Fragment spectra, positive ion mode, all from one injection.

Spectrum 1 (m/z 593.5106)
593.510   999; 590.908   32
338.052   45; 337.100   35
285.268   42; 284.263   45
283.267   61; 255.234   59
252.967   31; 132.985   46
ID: Ion formula probably C35H70NaO5+. Another ion of the same compound would help confirm this. Retention time: 12.6 min.

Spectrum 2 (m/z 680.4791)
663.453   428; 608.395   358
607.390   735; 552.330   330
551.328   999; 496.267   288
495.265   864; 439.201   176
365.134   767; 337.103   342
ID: [M+NH4]+ of C42H63O4P, probably Tris(2,4-di-tert-butylphenyl)phosphate, CC(C)(C)c1ccc(OP(=O)(Oc2ccc(C(C)(C)C)cc2C(C)(C)C)Oc2ccc(C(C)(C)C)cc2C(C)(C)C)c(C(C)(C)C)c1. Likely class: Organic phosphoric acids and derivatives. A better scan would help confirm this. (p = 0.75). Retention time: 12.6 min.
Assigned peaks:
  m/z 663.453 C42H64O4P+
  m/z 607.390 C38H56O4P+
  m/z 551.328 C34H48O4P+
  m/z 495.265 C30H40O4P+
  m/z 439.201 C26H32O4P+
Candidates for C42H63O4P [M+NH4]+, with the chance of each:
  0.75 Tris(2,4-di-tert-butylphenyl)phosphate, CC(C)(C)c1ccc(OP(=O)(Oc2ccc(C(C)(C)C)cc2C(C)(C)C)Oc2ccc(C(C)(C)C)cc2C(C)(C)C)c(C(C)(C)C)c1
  0.25 not listed

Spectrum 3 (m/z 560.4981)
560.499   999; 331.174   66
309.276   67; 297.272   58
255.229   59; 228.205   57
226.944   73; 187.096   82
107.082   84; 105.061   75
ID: Ion formula C34H67NNaO3+; adduct and structure open. Another ion of the same compound would help confirm this. Retention time: 12.4 min.

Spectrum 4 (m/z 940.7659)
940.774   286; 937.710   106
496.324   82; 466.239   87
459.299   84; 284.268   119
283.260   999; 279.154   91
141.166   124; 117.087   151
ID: Ion formula probably C55H107NO8P+. A better scan would help confirm this. Retention time: 12.6 min.

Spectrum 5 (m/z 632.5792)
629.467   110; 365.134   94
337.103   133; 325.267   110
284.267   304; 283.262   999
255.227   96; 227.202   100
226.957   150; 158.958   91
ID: [M+NH4]+ of C37H74O6; a weak lead is CCCCCCCCCCCCCCCC(=O)OCCOCCOCCOCCOCCCCCCCCCCCCC or something close to it. Likely class: Fatty Acyls. A better scan would help confirm this. (p = 0.51). Retention time: 12.3 min.
Assigned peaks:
  m/z 283.262 C18H35O2+
Candidates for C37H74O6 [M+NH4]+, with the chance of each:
  0.32 CCCCCCCCCCCCCCCC(=O)OCCOCCOCCOCCOCCCCCCCCCCCCC
  0.68 not listed

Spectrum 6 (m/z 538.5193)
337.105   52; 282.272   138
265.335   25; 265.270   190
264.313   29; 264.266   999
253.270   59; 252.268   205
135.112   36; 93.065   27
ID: Ion formula probably C34H68NO3+. A better scan would help confirm this. Retention time: 12.4 min.

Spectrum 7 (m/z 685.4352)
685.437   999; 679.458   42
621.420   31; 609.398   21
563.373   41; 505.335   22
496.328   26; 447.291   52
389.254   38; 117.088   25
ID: Ion formula C42H63NaO4P+; adduct and structure open. Another ion of the same compound would help confirm this. Retention time: 12.5 min.

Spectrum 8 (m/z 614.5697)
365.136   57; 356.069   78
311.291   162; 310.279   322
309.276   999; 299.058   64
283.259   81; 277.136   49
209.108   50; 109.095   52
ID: Ion formula probably C37H76NO5+. Retention time: 12.3 min.

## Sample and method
Organism or sample type: Homo sapiens
MS platform: maXis
Study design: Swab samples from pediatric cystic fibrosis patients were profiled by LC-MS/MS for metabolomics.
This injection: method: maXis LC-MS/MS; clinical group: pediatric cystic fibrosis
Dataset: Pediatric CF samples
Keywords: Cystic fibrosis, pediatric
